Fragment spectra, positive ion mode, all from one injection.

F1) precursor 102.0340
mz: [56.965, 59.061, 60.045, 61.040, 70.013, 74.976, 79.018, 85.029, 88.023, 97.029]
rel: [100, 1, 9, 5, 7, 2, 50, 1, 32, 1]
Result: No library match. No confident formula. Observed at 176 s.

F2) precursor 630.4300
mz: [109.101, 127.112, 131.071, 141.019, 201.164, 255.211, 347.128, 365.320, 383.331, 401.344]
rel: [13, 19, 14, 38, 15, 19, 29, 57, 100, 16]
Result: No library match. No confident formula. By mass alone: 141.019 C6H5O4+, 109.101 C8H13+. Observed at 271 s.

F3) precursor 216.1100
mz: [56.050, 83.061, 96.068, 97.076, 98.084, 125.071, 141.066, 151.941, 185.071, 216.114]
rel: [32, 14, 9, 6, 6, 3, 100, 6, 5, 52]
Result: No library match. Formula candidates: C7H14N5O3+ (78% of fragment height). By mass alone: 141.066 C6H9N2O2+, 97.076 C5H9N2+, 83.061 C4H7N2+, 56.050 C3H6N+. Observed at 359 s.

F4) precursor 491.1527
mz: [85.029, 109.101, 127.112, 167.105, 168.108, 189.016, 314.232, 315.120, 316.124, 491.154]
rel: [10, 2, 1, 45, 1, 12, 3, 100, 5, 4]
ann: ["C4H5O2+", null, null, "C8H16NaO2+", null, "C8H6NaO4+", null, "C16H20NaO5+", null, "precursor"]
Result: Tentative composition C22H28NaO11+. Observed at 199 s.

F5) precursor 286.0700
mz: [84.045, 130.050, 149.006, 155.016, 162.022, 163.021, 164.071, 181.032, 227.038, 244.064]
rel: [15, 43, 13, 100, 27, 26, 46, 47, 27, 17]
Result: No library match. No confident formula. By mass alone: 130.050 C5H8NO3+, 84.045 C4H6NO+. Possible markers: 84.045 (glutamate or glutamine fragment). Observed at 137 s.

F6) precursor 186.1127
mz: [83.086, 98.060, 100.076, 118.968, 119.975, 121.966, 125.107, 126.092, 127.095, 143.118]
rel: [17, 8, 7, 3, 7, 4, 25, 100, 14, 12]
ann: ["C6H11+", "C5H8NO+ loss of C4H8O2", "C5H10NO+ loss of C4H6O2", null, null, null, null, "C7H12NO+ loss of C2H4O2", null, null]
Result: Likely formula C9H15NO3 ([M+H]+, ion C9H16NO3+). This scan alone may not settle the call. Observed at 319 s.

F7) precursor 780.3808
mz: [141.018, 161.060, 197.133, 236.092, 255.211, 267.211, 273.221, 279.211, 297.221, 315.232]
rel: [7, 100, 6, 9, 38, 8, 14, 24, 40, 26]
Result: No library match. No confident formula. Observed at 173 s.

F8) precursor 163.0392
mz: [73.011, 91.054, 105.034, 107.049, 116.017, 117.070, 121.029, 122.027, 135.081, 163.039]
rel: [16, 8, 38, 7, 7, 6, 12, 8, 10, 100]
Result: Likely formula C9H6O3 ([M+H]+, ion C9H7O3+). Observed at 113 s.

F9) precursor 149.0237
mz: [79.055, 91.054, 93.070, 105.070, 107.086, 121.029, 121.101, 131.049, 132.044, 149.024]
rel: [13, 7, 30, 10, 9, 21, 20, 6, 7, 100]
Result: Tentative composition C8H5O3+. This scan alone may not settle the call. Observed at 208 s.

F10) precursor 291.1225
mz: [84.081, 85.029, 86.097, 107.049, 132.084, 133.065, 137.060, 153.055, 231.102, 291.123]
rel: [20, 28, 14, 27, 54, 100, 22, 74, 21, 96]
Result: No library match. No confident formula. Mass differences fit C2H4O2 to 231.102. By mass alone: 86.097 C5H12N+, 85.029 C4H5O2+, 84.081 C5H10N+. Possible markers: 84.081 (lysine or pipecolate immonium). Observed at 114 s.

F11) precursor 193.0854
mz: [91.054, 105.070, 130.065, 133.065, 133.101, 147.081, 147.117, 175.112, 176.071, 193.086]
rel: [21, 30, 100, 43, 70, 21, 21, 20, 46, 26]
ann: ["C7H7+", "C8H9+ loss of C3H4O3", null, "C9H9O+ loss of C2H4O2", null, "C10H11O+ loss of CH2O2", null, null, null, "precursor"]
Result: The ion is C11H13O3+. Observed at 136 s.

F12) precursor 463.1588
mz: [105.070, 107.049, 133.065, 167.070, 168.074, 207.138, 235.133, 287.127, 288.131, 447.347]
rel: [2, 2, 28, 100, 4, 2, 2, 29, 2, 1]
ann: [null, null, "C9H9O+", "C9H11O3+", null, null, null, "C17H19O4+", null, null]
Result: Tentative composition C23H27O10+. Observed at 192 s.

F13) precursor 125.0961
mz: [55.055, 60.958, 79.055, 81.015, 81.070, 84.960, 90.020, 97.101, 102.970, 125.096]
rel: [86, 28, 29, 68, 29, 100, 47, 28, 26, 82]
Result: The ion is C8H13O+. Possibly formed in the source. Observed at 229 s.

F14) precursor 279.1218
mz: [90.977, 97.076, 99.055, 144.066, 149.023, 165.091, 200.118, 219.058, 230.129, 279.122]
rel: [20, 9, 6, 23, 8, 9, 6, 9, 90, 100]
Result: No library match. No confident formula. By mass alone: 144.066 C6H10NO3+, 99.055 C4H7N2O+, 97.076 C5H9N2+. Observed at 458 s.

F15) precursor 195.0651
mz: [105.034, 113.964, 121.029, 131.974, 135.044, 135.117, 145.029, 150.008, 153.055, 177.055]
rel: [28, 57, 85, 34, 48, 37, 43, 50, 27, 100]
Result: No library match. No confident formula. Mass differences fit H2O to 177.055, C2H2O to 153.055, C2H7N to 150.008, C2H4O2 to 135.044. Observed at 286 s.

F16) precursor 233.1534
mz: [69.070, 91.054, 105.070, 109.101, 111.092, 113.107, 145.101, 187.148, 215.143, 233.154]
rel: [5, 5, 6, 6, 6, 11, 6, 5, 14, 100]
ann: ["C5H9+", "C7H7+", "C8H9+", "C8H13+", null, null, "C11H13+ loss of C4H8O2", "C14H19+ loss of CH2O2", "C15H19O+ loss of H2O", "precursor"]
Result: Likely formula C15H20O2 ([M+H]+, ion C15H21O2+). Observed at 264 s.
Structure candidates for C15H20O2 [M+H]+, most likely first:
  C=C1C(=O)OC2CC3(C)CCCC(=C)C3CC12: 18%
  something else: 82%

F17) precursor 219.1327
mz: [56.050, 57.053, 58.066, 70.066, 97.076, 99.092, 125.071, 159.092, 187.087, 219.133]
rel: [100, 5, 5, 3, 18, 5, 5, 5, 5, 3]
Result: Likely Noramidopyrine, CNc1c(C)n(C)n(-c2ccccc2)c1=O (C12H15N3O, [M+H]+). What was isolated is the M+1 isotope of that ion. Observed at 365 s.

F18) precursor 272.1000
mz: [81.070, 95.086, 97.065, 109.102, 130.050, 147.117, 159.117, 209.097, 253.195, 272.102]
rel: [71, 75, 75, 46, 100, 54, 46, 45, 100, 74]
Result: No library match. No confident formula. By mass alone: 130.050 C5H8NO3+, 109.102 C8H13+, 97.065 C6H9O+, 95.086 C7H11+, 81.070 C6H9+. Observed at 278 s.

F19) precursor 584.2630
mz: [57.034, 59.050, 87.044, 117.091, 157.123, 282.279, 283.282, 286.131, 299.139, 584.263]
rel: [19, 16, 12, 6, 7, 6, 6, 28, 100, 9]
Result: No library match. No confident formula. By mass alone: 157.123 C9H17O2+, 87.044 C4H7O2+, 59.050 C3H7O+, 57.034 C3H5O+. Observed at 360 s.

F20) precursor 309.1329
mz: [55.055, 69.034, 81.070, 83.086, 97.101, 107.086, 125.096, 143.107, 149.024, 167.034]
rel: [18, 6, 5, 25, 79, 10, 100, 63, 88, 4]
ann: ["C4H7+", "C4H5O+", "C6H9+", "C6H11+", "C7H13+", "C8H11+", "C8H13O+", "C8H15O2+", "C8H5O3+", "C8H7O4+"]
Result: Likely Mono-(2-ethyl-5-carboxypentyl) phthalate, CCC(CCCC(=O)O)COC(=O)c1ccccc1C(=O)O or a close isomer (C16H20O6, [M+H]+). Observed at 230 s.
Structure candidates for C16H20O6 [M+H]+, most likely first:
  Mono-(2-ethyl-5-carboxypentyl) phthalate, CCC(CCCC(=O)O)COC(=O)c1ccccc1C(=O)O: 48%
  mono[2-(carboxymethyl)hexyl] phthalate, CCCCC(COC(=O)c1ccccc1C(=O)O)CC(=O)O: 18%
  mono(7-carboxyheptyl) phthalate, O=C(O)CCCCCCCOC(=O)c1ccccc1C(=O)O: 4%
  Mono(2-ethyl-5-carboxypentyl) terephthalate, CCC(CCCC(=O)O)COC(=O)c1ccc(C(=O)O)cc1: 3%
  something else: 27%

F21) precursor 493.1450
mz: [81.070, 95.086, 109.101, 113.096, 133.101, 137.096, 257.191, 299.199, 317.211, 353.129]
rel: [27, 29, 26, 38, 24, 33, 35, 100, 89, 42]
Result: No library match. No confident formula. By mass alone: 133.101 C10H13+, 109.101 C8H13+, 95.086 C7H11+, 81.070 C6H9+. Observed at 267 s.

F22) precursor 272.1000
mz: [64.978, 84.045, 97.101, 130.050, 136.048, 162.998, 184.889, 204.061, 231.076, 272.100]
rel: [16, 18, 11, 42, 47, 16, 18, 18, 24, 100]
ann: [null, "C4H6NO+", "C7H13+", "C5H8NO3+", "C4H7N3NaO+", null, null, null, "C12H11N2O3+ loss of H4NNa", "precursor"]
Result: Likely formula C12H15N3O3 ([M+Na]+, ion C12H15N3NaO3+). This ion alone may not settle the call. Observed at 448 s.

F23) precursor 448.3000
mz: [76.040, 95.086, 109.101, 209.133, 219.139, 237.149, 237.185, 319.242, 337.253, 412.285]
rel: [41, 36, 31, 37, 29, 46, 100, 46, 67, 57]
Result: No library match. No confident formula. By mass alone: 109.101 C8H13+, 95.086 C7H11+, 76.040 C2H6NO2+. Observed at 209 s.

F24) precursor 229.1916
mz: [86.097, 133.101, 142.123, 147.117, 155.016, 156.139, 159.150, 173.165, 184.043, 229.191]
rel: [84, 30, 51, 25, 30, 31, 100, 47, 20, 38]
ann: ["C5H12N+", "C10H13+ loss of C2H12N2O2", "C8H16NO+ loss of C4H9NO", "C11H15+ loss of CH10N2O2", null, "C9H18NO+ loss of C3H7NO", "C8H19N2O+ loss of C4H6O", "C9H21N2O+ loss of C3H4O", null, "precursor"]
Result: Likely formula C12H24N2O2 ([M+H]+, ion C12H25N2O2+). Observed at 133 s.
Structure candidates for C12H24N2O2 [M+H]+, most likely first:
  N-[5-(propanoylamino)pentyl]butanamide, CCCC(=O)NCCCCCNC(=O)CC: 30%
  something else: 70%

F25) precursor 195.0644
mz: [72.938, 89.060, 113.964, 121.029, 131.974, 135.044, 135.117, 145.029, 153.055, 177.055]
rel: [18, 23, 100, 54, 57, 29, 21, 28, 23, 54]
ann: [null, null, null, "C7H5O2+ loss of C3H6O2", null, "C8H7O2+ loss of C2H4O2", null, "C9H5O2+ loss of CH6O2", "C8H9O3+ loss of C2H2O", "C10H9O3+ loss of H2O"]
Result: Likely formula C10H10O4 ([M+H]+, ion C10H11O4+). Observed at 332 s.

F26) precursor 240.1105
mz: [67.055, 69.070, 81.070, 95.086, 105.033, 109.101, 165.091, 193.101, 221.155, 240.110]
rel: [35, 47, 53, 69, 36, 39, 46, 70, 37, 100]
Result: Tentative composition C16H15O2+. What was isolated is the M+1 isotope of that ion. Observed at 245 s.

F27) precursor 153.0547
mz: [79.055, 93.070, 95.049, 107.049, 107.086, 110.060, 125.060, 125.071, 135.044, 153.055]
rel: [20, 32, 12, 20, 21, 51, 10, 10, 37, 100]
ann: ["C6H7+ loss of C2H2O3", null, "C6H7O+ loss of C2H2O2", "C7H7O+ loss of CH2O2", null, null, "C7H9O2+ loss of CO", null, "C8H7O2+ loss of H2O", "precursor"]
Result: The ion is C8H9O3+. Observed at 232 s.

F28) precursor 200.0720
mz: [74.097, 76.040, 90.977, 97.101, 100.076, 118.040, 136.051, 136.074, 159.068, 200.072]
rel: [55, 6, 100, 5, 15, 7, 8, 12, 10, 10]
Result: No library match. No confident formula. By mass alone: 76.040 C2H6NO2+. Observed at 387 s.

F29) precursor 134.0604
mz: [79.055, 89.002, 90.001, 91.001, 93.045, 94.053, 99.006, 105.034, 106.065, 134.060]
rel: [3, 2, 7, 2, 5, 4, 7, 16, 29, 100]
ann: ["C6H7+ loss of C2HNO", null, null, null, null, null, null, "C7H5O+ loss of CH3N", "C7H8N+ loss of CO", "precursor"]
Result: Likely formula C8H7NO ([M+H]+, ion C8H8NO+). Observed at 426 s.
Structure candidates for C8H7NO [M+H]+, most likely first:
  2-Oxindole, O=C1Cc2ccccc2N1: 31%
  Isoindolin-1-one, OC1=NCc2ccccc21: 10%
  3-hydroxyindole, Oc1c[nH]c2ccccc12: 9%
  something else: 50%

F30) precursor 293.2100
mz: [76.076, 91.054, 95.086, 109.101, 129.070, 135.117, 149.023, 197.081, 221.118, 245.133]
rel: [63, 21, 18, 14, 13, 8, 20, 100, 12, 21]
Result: Tentative composition C18H29O3+. This scan alone may not settle the call. Observed at 315 s.

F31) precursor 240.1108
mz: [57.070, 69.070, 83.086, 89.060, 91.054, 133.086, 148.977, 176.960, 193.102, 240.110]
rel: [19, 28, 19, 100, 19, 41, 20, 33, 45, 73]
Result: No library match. No confident formula. By mass alone: 91.054 C7H7+, 89.060 C4H9O2+, 83.086 C6H11+, 69.070 C5H9+, 57.070 C4H9+. Possible markers: 91.054 (benzyl or tropylium), 89.060 (polyethylene glycol unit). Observed at 340 s.

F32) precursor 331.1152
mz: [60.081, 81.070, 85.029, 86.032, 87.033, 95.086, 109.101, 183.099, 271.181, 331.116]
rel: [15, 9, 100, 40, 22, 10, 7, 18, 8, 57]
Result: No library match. No confident formula. By mass alone: 109.101 C8H13+, 95.086 C7H11+, 85.029 C4H5O2+, 81.070 C6H9+, 60.081 C3H10N+. Possible markers: 85.029 (the acylcarnitine marker). Observed at 243 s.

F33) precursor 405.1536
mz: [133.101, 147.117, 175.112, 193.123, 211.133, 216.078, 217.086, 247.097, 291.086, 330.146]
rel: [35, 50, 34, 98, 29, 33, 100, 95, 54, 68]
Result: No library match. Formula candidates: C21H25O8+ (96% of fragment height). If right, neutral C21H24O8, [M+H]+. Under C21H25O8+: main product ions: 291.086 C15H15O6+, 247.097 C14H15O4+, 217.086 C13H13O3+, 211.133 C12H19O3+, 193.123 C12H17O2+, 175.112 C12H15O+, 147.117 C11H15+, 133.101 C10H13+. Observed at 177 s.

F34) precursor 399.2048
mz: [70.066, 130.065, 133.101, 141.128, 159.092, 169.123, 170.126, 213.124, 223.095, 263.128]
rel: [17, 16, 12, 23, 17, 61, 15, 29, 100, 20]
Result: Tentative composition C16H32NO10+. What was isolated is the M+1 isotope of that ion. Observed at 147 s.

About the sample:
Source: Homo sapiens
Mass spectrometer: Q Exactive
Clinical group: healthy
Extract: methanol
Method: C18 positive ESI, Q Exactive
Material: urine
Project: Amerindians UrbanizationGradient
